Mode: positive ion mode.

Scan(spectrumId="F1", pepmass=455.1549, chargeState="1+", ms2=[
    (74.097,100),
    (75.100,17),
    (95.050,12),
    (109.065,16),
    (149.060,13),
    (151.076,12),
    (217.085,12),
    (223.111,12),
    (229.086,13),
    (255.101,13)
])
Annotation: Low-mass fragments fit 151.076 C9H11O2+, 109.065 C7H9O+, 95.050 C6H7O+, 74.097 C4H12N+. Eluted at 4.2 min.

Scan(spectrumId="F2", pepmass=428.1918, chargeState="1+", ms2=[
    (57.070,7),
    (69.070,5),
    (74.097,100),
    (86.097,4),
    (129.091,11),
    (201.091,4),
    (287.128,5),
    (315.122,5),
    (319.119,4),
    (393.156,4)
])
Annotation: Fragment formulas: 287.128 C17H19O4+, 129.091 C7H13O2+, 74.097 C4H12N+, 57.070 C4H9+. Best ion formula, uncertain: C20H30NO9+. Eluted at 4.2 min.
Ranked candidates for C20H26O9 [M+NH4]+: Bruceine D, CC1=CC(=O)C(O)C2(C)C1CC1OC(=O)C(O)C3(O)C4(C)OCC13C2C(O)C4O (0.13); 13,21-dihydroeurycomanone, CC1=CC(=O)C(O)C2(C)C1CC1OC(=O)C(O)C3(O)C(C)C(O)C4(O)OCC13C42 (0.03); none of these (0.84)

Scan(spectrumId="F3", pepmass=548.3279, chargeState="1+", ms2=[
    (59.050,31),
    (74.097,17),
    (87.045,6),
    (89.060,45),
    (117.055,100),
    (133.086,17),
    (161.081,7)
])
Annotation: [M+NH4]+ of C23H46O13, probably COC(=O)COCCOCCOCCOCCOCCOCCOCCOCCOCCOCCO. Class: Carboxylic acids and derivatives. Eluted at 4.2 min.
Ranked candidates for C23H46O13 [M+NH4]+: COC(=O)COCCOCCOCCOCCOCCOCCOCCOCCOCCOCCO (0.71); O=C(O)CCOCCOCCOCCOCCOCCOCCOCCOCCOCCOCCO (0.04); none of these (0.25)

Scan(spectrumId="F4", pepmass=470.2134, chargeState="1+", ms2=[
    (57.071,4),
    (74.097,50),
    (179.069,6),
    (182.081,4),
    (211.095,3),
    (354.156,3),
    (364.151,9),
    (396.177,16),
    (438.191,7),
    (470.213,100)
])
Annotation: Low-mass fragments fit 74.097 C4H12N+. Ranked ion formulas (unconfirmed): C21H32N3O9+ 0.18. Eluted at 4.2 min.

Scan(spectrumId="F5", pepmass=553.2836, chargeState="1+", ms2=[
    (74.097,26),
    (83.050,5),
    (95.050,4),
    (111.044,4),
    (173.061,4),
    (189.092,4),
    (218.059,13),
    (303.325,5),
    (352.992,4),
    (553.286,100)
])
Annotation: Ion formula C23H46NaO13+; adduct and structure open. Another ion of the same compound would help confirm this. Eluted at 4.2 min.

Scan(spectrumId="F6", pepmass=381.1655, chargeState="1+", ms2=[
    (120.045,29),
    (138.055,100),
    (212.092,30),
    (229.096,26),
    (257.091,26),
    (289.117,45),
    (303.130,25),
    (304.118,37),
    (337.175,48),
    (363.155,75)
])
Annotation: Precursor loses H2O to 363.155, CO2 to 337.175. Likely formula C18H24N2O7 ([M+H]+, ion C18H25N2O7+). Eluted at 4.2 min.

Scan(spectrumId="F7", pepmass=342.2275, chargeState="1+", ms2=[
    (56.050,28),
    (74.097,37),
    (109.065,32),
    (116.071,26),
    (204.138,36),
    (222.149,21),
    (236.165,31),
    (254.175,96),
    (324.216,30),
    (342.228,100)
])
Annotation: Likely formula C18H31NO5 ([M+H]+, ion C18H32NO5+). Eluted at 4.3 min.

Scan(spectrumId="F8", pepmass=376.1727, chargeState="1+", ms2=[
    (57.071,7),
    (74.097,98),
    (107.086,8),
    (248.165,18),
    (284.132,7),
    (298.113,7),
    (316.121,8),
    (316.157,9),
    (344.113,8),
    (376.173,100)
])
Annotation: Likely formula C18H27NO6 ([M+Na]+, ion C18H27NNaO6+). Class: Carboxylic acids and derivatives. Another ion of the same compound would help confirm this. Eluted at 4.3 min.

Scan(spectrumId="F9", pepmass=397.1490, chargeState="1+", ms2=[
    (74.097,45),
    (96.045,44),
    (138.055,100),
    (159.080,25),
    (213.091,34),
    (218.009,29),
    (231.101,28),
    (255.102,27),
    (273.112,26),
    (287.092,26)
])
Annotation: Likely formula C19H24O9 ([M+H]+, ion C19H25O9+). Eluted at 4.3 min.

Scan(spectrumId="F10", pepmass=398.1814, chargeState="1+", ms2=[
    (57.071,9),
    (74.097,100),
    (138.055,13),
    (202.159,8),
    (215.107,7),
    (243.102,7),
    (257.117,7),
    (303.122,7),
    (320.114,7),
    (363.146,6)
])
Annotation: Low-mass fragments fit 74.097 C4H12N+. Eluted at 4.3 min.

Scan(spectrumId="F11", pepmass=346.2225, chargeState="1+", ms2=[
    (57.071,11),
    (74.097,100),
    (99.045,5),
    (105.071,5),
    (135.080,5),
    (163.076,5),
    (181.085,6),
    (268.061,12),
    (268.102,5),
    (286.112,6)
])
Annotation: Likely formula C17H31NO6 ([M+H]+, ion C17H32NO6+). Eluted at 4.3 min.
Ranked candidates for C17H31NO6 [M+H]+: CC(C)CNC(=O)C=CCCC(C)OC1CC(O)C(O)C(CO)O1 (0.13); CC(C)CNC(=O)C=CCCC(C)OC1OC(CO)C(O)CC1O (0.05); none of these (0.82)

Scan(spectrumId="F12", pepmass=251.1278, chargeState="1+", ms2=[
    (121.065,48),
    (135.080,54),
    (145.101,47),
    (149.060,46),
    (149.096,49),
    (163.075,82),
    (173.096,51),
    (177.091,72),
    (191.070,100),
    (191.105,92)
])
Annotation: Peaks explained: 191.070 C11H11O3+, 163.075 C10H11O2+. Likely formula C14H18O4 ([M+H]+, ion C14H19O4+). Eluted at 4.3 min.

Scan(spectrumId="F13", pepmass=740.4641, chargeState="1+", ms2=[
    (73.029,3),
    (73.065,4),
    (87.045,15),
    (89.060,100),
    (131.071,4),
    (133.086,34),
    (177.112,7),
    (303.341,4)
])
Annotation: [M+NH4]+ of C32H66O17, probably HO-PEG16-OH, OCCOCCOCCOCCOCCOCCOCCOCCOCCOCCOCCOCCOCCOCCOCCOCCO. Class: Organooxygen compounds. Eluted at 4.3 min.
Ranked candidates for C32H66O17 [M+NH4]+: HO-PEG16-OH, OCCOCCOCCOCCOCCOCCOCCOCCOCCOCCOCCOCCOCCOCCOCCOCCO (0.84); none of these (0.16)

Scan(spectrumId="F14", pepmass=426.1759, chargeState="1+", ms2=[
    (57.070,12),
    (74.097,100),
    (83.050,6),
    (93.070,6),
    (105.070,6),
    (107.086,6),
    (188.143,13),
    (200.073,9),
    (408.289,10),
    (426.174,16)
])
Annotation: Best ion formula, uncertain: C20H28NO9+. Another ion of the same compound would help confirm this. Eluted at 4.3 min.

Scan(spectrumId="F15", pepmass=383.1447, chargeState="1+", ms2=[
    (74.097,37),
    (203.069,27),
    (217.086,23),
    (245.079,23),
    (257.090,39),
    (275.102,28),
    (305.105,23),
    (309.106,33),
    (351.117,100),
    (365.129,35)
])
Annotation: Low-mass fragments fit 74.097 C4H12N+. Eluted at 4.4 min.

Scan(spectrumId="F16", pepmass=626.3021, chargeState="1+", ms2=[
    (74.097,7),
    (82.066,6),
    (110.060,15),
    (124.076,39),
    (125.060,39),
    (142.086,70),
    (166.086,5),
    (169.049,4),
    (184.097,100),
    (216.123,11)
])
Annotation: Low-mass fragments fit 142.086 C7H12NO2+, 125.060 C7H9O2+, 124.076 C7H10NO+, 110.060 C6H8NO+, 74.097 C4H12N+. Eluted at 4.4 min.

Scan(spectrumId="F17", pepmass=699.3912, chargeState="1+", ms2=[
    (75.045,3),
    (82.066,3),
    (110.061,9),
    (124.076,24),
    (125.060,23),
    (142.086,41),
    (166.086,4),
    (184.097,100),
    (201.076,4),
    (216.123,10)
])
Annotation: Low-mass fragments fit 142.086 C7H12NO2+, 125.060 C7H9O2+, 124.076 C7H10NO+, 110.061 C6H8NO+. Ranked ion formulas (unconfirmed): C41H52FN4O5+ 0.51; C31H59N2O15+ 0.17. The first would be C41H51FN4O5 as [M+H]+. Eluted at 4.4 min.

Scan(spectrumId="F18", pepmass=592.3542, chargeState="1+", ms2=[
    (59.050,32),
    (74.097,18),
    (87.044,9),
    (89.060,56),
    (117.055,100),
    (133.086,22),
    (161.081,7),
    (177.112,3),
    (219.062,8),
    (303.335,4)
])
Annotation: Fragment formulas: 117.055 C5H9O3+, 89.060 C4H9O2+, 59.050 C3H7O+. Tentatively COC(=O)COCCOCCOCCOCCOCCOCCOCCOCCOCCOCCOCCO (C25H50O14, [M+NH4]+). Class: Carboxylic acids and derivatives. Eluted at 4.4 min.
Ranked candidates for C25H50O14 [M+NH4]+: COC(=O)COCCOCCOCCOCCOCCOCCOCCOCCOCCOCCOCCO (0.65); O=C(O)CCOCCOCCOCCOCCOCCOCCOCCOCCOCCOCCOCCO (0.06); none of these (0.29)

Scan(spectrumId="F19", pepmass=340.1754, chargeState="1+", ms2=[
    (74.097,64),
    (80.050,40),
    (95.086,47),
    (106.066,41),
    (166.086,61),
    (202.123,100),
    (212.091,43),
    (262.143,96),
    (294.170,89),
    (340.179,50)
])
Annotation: Precursor loses CH2O2 to 294.170. Low-mass fragments fit 106.066 C7H8N+, 95.086 C7H11+, 80.050 C5H6N+, 74.097 C4H12N+. Eluted at 4.4 min.

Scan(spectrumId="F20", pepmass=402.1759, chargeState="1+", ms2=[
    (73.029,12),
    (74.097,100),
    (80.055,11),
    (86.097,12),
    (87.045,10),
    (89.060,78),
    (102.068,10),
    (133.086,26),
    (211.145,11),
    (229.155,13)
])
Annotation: Assigned ions: 133.086 C6H13O3+, 89.060 C4H9O2+, 74.097 C4H12N+. Likely formula C18H27NO9 ([M+H]+, ion C18H28NO9+). Eluted at 4.4 min.
Ranked candidates for C18H27NO9 [M+H]+: C#CCOCCOCCOCCOCCOCCC(=O)ON1C(=O)CCC1=O (0.20); none of these (0.80)

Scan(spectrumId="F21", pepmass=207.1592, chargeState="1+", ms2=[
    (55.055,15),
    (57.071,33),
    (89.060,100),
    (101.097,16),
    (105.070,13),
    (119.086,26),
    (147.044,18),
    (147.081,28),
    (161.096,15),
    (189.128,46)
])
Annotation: Fragments: 119.086 C9H11+, 101.097 C6H13O+, 89.060 C4H9O2+, 57.071 C4H9+. [M+H]+ of C10H22O4; a weak lead is Triethylene glycol monobutyl ether, CCCCOCCOCCOCCO or something close to it. Eluted at 4.4 min.
Ranked candidates for C10H22O4 [M+H]+: Triethylene glycol monobutyl ether, CCCCOCCOCCOCCO (0.24); CCCOCCCOCCOCCO (in silico) (0.03); none of these (0.73)

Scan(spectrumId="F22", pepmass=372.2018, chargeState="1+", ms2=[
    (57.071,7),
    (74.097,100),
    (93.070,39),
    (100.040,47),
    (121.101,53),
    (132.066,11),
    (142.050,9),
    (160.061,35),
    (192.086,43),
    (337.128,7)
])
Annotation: Best ion formula, uncertain: C18H30NO7+. Another ion of the same compound would help confirm this. Eluted at 4.4 min.

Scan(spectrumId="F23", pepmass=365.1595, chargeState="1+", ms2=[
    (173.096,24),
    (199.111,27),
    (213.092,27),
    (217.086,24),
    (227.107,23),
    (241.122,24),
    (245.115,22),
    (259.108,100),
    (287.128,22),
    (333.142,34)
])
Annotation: Peaks explained: 241.122 C16H17O2+, 213.092 C14H13O2+, 199.111 C14H15O+, 173.096 C12H13O+. Likely formula C19H24O7 ([M+H]+, ion C19H25O7+). Eluted at 4.4 min.

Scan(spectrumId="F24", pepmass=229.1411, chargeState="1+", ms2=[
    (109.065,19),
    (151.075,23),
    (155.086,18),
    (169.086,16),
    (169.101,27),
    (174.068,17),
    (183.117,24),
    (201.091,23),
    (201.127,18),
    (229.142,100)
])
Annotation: Ion formula C10H22NaO4+; adduct and structure open. Another ion of the same compound would help confirm this. Some main peaks are unassigned, so the spectrum may be mixed. Eluted at 4.4 min.

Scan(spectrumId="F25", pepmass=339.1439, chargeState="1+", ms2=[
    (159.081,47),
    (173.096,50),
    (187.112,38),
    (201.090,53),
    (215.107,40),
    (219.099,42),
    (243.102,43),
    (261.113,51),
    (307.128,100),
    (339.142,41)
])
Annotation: Precursor loses C6H12O6 to 159.081. Likely formula C17H22O7 ([M+H]+, ion C17H23O7+). Eluted at 4.4 min.

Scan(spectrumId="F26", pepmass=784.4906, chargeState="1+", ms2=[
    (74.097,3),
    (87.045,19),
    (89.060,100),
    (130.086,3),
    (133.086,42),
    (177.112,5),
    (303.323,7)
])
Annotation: [M+NH4]+ of C34H70O18, probably HO-PEG17-OH, OCCOCCOCCOCCOCCOCCOCCOCCOCCOCCOCCOCCOCCOCCOCCOCCOCCO. Class: Organooxygen compounds. Eluted at 4.5 min.
Ranked candidates for C34H70O18 [M+NH4]+: HO-PEG17-OH, OCCOCCOCCOCCOCCOCCOCCOCCOCCOCCOCCOCCOCCOCCOCCOCCOCCO (0.86); none of these (0.14)

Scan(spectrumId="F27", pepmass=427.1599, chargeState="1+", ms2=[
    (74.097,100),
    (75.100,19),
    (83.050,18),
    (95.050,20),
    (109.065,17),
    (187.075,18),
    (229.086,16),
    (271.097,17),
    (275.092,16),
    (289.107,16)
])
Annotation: Low-mass fragments fit 109.065 C7H9O+, 95.050 C6H7O+, 83.050 C5H7O+, 74.097 C4H12N+. Eluted at 4.5 min.

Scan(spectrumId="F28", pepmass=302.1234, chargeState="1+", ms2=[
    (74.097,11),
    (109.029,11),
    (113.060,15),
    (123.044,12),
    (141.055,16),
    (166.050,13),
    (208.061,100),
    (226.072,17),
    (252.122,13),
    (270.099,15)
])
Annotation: Likely formula C13H19NO7 ([M+H]+, ion C13H20NO7+). Eluted at 4.5 min.

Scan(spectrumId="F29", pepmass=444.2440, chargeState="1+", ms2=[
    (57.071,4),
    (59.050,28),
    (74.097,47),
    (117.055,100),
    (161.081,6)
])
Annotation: Ranked ion formulas (unconfirmed): C18H38NO11+ 0.64. Under C18H38NO11+: fragment formulas: 161.081 C7H13O4+, 117.055 C5H9O3+, 59.050 C3H7O+, 57.071 C4H9+. Eluted at 4.5 min.

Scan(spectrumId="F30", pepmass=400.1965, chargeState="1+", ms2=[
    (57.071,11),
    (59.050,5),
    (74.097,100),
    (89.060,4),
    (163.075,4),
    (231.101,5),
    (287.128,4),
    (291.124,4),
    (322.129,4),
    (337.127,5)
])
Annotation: Ion formula C19H30NO8+; adduct and structure open. A better scan would help confirm this. Eluted at 4.5 min.

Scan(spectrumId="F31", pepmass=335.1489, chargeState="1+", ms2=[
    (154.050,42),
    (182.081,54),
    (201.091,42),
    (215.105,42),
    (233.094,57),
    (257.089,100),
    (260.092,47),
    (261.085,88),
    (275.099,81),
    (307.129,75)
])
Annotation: Ion formula C18H23O6+; adduct and structure open. Eluted at 4.5 min.

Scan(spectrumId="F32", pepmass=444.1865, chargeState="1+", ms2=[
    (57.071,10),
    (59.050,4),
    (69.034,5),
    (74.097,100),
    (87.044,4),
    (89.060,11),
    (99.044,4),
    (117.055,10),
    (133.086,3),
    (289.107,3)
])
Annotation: Low-mass fragments fit 117.055 C5H9O3+, 89.060 C4H9O2+, 74.097 C4H12N+. Eluted at 4.5 min.

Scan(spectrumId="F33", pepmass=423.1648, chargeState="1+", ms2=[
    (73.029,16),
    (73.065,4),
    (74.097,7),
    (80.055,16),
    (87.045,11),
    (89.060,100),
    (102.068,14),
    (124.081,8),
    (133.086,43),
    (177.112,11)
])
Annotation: Best ion formula, uncertain: C21H27O9+. Eluted at 4.5 min.

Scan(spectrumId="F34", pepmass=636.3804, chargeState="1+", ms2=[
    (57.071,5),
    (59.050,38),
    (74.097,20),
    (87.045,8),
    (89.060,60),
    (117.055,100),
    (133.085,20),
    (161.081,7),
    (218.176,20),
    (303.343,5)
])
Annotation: [M+NH4]+ of C27H54O15, probably COC(=O)COCCOCCOCCOCCOCCOCCOCCOCCOCCOCCOCCOCCO. Class: Carboxylic acids and derivatives. Eluted at 4.6 min.
Ranked candidates for C27H54O15 [M+NH4]+: COC(=O)COCCOCCOCCOCCOCCOCCOCCOCCOCCOCCOCCOCCO (0.72); O=C(O)CCOCCOCCOCCOCCOCCOCCOCCOCCOCCOCCOCCOCCO (0.06); none of these (0.22)

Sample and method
Source given for the study: environmental samples
MS platform: Q Exactive HF
Preparation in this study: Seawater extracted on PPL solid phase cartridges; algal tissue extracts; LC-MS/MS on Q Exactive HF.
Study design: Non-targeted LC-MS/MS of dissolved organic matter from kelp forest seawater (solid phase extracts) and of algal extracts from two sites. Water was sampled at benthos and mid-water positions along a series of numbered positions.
Water position: Benthos
Material: seawater dissolved organic matter
Extract: PPL solid phase extraction
Setting: kelp forest site 1
Title: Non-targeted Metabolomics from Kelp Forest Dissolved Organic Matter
